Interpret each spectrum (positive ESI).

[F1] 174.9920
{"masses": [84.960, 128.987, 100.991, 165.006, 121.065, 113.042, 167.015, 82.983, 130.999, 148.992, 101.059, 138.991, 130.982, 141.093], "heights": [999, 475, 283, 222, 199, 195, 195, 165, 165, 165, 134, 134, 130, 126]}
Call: Losses from the precursor: CH2O2 to 128.987, C2H2O3 to 100.991. Formula: undetermined. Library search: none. Retention 96 s.

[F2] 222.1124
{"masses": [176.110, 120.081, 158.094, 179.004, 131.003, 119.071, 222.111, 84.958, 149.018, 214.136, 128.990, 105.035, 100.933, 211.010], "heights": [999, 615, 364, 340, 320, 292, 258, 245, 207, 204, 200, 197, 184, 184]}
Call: Ion formula C12H16NO3+; adduct and structure open. A better scan would help confirm this. Some main peaks are unassigned, so the spectrum may be mixed. Retention 113 s.

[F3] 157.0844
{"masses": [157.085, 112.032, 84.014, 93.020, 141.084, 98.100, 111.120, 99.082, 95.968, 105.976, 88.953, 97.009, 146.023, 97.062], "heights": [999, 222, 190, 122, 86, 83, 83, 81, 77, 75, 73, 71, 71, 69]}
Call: Losses from the precursor: C2H4O2 to 97.062. Formula: undetermined. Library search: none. Retention 129 s.

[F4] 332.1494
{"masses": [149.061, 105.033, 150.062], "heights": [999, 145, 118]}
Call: Best ion formula, uncertain: C18H22NO5+. A better scan would help confirm this. Retention 123 s.

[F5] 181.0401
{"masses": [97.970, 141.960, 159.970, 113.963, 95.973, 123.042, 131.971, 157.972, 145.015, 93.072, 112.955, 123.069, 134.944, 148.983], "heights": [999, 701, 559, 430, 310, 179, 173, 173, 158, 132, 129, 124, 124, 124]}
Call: Likely inorganic or metal-containing ion. Confidence 0.80. Retention 107 s.

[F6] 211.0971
{"masses": [149.060, 105.034, 150.062, 106.038, 84.959, 164.022, 165.010, 193.129, 80.988, 165.999, 152.114, 77.034, 93.053, 108.076], "heights": [999, 840, 209, 92, 59, 49, 47, 46, 44, 44, 41, 39, 39, 39], "ion": ["C9H9O2+ (*CCOC(=O)c1ccccc1)", "C7H5O+ benzoyl", "", "", "", "", "", "", "", "", "", "", "", ""]}
Call: Likely 2-(2-Hydroxyethoxy)ethyl benzoate, O=C(OCCOCCO)c1ccccc1 (C11H14O4, [M+H]+). Class: Benzene and substituted derivatives. A better scan would help confirm this. Confidence 0.76. Retention 100 s.
Chance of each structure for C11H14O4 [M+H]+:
  2-(2-Hydroxyethoxy)ethyl benzoate, O=C(OCCOCCO)c1ccccc1: 0.76
  not listed: 0.24

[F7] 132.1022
{"masses": [86.097, 132.102, 84.957, 120.028, 87.102, 96.095, 99.081, 120.980, 113.863, 115.009, 102.974, 113.963], "heights": [999, 255, 103, 49, 42, 35, 33, 33, 32, 32, 31, 31], "ion": ["C5H12N+", "C6H14NO2+ precursor", "", "", "", "", "", "", "", "", "", ""]}
Call: [M+H]+ of C6H13NO2; a weak lead is Leucine, CC(C)CC(N)C(=O)O or something close to it. Class: Carboxylic acids and derivatives. A better scan would help confirm this. Confidence 0.57. Retention 118 s.
Chance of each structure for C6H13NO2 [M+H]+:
  Leucine, CC(C)CC(N)C(=O)O: 0.57
  Isoleucine, CCC(C)C(N)C(=O)O: 0.05
  not listed: 0.38

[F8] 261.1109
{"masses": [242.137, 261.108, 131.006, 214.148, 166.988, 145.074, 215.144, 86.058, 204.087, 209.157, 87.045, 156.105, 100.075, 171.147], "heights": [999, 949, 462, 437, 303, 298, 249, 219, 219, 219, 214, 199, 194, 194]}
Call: Formula: undetermined. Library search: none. Retention 118 s.

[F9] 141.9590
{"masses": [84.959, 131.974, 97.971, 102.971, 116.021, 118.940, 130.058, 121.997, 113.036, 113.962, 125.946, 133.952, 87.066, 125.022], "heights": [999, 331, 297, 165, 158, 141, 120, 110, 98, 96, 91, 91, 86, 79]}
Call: Likely inorganic or metal-containing ion. Confidence 0.80. Retention 135 s.

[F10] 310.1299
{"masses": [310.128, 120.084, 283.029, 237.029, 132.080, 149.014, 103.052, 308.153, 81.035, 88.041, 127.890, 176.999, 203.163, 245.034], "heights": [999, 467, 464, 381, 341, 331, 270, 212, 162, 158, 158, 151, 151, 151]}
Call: Best ion formula, uncertain: C15H20NO6+. A better scan would help confirm this. Some main peaks are unassigned, so the spectrum may be mixed. Retention 94 s.

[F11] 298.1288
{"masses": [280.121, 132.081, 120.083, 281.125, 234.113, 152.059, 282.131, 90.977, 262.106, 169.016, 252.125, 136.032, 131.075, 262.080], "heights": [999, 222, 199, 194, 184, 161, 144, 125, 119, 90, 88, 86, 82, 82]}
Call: Ion formula C14H20NO6+; adduct and structure open. A better scan would help confirm this. Retention 100 s.

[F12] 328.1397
{"masses": [310.129, 292.120, 120.080, 264.127, 166.087, 149.061, 328.140, 132.080, 91.054, 244.096, 311.133, 178.085, 245.096, 130.069], "heights": [999, 399, 206, 191, 149, 147, 107, 105, 76, 74, 70, 64, 61, 60], "ion": ["C15H20NO6+", "", "C8H10N+", "", "C9H12NO2+", "", "C15H22NO7+ precursor", "C9H10N+", "C7H7+", "C14H14NO3+", "", "", "", ""]}
Call: C15H22NO7+; most likely C15H21NO7 as [M+H]+. No structure assigned. Confidence 0.81. Retention 113 s.
Chance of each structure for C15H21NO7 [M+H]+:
  O=CC(NC(Cc1ccccc1)C(=O)O)C(O)C(O)C(O)CO: 0.20
  not listed: 0.80

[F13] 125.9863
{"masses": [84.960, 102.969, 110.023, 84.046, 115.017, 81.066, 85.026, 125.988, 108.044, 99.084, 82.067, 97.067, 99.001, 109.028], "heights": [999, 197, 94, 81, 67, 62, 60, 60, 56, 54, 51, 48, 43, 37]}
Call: Reads as calcium adduct ion (CaC3H4NO2+). Confidence 0.65. Retention 103 s.

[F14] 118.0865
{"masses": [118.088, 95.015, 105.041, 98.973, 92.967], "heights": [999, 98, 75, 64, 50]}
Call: Best ion formula, uncertain: C5H12NO2+. Retention 119 s.

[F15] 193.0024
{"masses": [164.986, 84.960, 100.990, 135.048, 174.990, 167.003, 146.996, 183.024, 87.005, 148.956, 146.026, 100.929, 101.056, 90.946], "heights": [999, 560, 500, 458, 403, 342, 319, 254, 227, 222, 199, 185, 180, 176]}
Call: Losses from the precursor: CH2O2 to 146.996. Formula: undetermined. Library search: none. Retention 103 s.

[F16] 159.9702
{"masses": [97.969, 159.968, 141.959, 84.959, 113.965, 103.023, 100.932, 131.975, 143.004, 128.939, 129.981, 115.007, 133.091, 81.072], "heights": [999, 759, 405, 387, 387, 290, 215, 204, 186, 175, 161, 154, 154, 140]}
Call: Losses from the precursor: H2O to 141.959, CO to 131.975, CH2O2 to 113.965. Formula: undetermined. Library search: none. Retention 126 s.

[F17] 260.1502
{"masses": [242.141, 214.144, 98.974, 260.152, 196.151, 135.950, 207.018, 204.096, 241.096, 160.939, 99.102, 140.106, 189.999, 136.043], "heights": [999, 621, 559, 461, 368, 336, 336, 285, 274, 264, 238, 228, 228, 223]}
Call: Best ion formula, uncertain: C12H22NO5+. Some main peaks are unassigned, so the spectrum may be mixed. Retention 116 s.

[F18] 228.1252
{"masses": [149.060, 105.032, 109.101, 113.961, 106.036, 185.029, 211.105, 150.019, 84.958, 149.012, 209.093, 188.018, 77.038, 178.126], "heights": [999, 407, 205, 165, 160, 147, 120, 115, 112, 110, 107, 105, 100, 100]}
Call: Small ions: 109.101 C8H13+, 77.038 C6H5+. Formula: undetermined. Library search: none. Retention 113 s.

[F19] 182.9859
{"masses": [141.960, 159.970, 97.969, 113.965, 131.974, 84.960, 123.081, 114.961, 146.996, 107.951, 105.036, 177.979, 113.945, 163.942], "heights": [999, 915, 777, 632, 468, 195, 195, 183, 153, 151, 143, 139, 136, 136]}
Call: Likely inorganic or metal-containing ion. A better scan would help confirm this. Confidence 0.78. Retention 134 s.

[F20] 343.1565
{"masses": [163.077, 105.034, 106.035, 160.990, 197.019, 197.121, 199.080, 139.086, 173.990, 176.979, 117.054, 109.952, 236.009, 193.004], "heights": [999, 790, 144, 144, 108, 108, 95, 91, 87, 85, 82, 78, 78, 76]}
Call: Ion formula C20H23O5+; adduct and structure open. A better scan would help confirm this. Some main peaks are unassigned, so the spectrum may be mixed. Retention 103 s.

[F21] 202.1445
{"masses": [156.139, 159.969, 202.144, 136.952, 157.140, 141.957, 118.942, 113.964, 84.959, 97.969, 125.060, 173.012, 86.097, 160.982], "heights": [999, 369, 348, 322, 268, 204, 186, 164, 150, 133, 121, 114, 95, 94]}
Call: Best ion formula, uncertain: C10H20NO3+. Some main peaks are unassigned, so the spectrum may be mixed. Retention 95 s.

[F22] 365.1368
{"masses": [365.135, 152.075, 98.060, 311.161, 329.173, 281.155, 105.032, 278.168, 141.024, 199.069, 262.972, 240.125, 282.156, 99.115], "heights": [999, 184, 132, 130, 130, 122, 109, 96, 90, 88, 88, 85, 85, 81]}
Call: Best ion formula, uncertain: C20H22NaO5+. A better scan would help confirm this. Retention 107 s.

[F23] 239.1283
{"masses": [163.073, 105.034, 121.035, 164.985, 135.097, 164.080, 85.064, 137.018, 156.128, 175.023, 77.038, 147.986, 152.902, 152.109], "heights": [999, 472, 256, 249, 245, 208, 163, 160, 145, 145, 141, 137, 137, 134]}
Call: Best ion formula, uncertain: C13H19O4+. Some main peaks are unassigned, so the spectrum may be mixed. Retention 92 s.

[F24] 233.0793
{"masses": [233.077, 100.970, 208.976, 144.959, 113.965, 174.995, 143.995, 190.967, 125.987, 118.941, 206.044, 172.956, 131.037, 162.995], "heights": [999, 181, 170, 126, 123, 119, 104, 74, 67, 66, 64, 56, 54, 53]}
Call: Best ion formula, uncertain: C11H14NaO4+. A better scan would help confirm this. Retention 115 s.

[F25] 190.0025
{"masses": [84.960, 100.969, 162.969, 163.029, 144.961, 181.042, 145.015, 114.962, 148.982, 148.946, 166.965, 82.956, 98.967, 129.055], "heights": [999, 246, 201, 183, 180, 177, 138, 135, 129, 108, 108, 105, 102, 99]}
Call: Likely inorganic or metal-containing ion. Confidence 0.65. Retention 132 s.

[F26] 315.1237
{"masses": [149.060, 105.033, 150.065, 182.131, 77.037], "heights": [999, 208, 139, 52, 32], "ion": ["C9H9O2+", "C7H5O+", "", "", ""]}
Call: [M+H]+ of C18H18O5; a weak lead is Diethylene glycol dibenzoate, O=C(OCCOCCOC(=O)c1ccccc1)c1ccccc1 or something close to it. A better scan would help confirm this. Confidence 0.54. Retention 107 s.
Chance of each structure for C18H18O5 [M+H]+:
  Diethylene glycol dibenzoate, O=C(OCCOCCOC(=O)c1ccccc1)c1ccccc1: 0.39
  not listed: 0.61

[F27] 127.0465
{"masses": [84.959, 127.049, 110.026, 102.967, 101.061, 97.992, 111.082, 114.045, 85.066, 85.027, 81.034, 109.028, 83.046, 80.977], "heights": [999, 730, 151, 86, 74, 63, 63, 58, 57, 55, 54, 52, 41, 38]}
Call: Formula: undetermined. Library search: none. Retention 118 s.

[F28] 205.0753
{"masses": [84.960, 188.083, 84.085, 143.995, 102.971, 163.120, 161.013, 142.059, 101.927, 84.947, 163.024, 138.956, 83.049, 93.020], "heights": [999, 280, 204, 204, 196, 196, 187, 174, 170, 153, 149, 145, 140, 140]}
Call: Small ions: 83.049 C5H7O+. Formula: undetermined. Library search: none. Retention 102 s.

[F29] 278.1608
{"masses": [260.150, 242.141, 214.143, 232.155, 261.155, 145.074, 140.110, 243.150, 86.095, 224.133, 196.135, 87.032, 129.055, 88.038], "heights": [999, 548, 287, 178, 174, 100, 61, 57, 54, 48, 40, 38, 36, 35], "ion": ["C12H22NO5+", "", "", "C11H22NO4+", "", "", "", "", "", "", "", "", "", ""]}
Call: Ion formula C12H24NO6+; adduct and structure open. A better scan would help confirm this. Confidence 0.92. Retention 114 s.

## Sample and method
Sample origin: Homo sapiens
Mass spectrometer: maXis
Extract: 90% ethanol
Treatment: antibiotic use: <1 week
Material: stool
Cesarean delivery: No
Clinical group: rotavirus vaccine non-responder
Data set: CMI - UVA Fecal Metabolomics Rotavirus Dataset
Keywords: CMI, GNPS, Fecal, Metabolomics
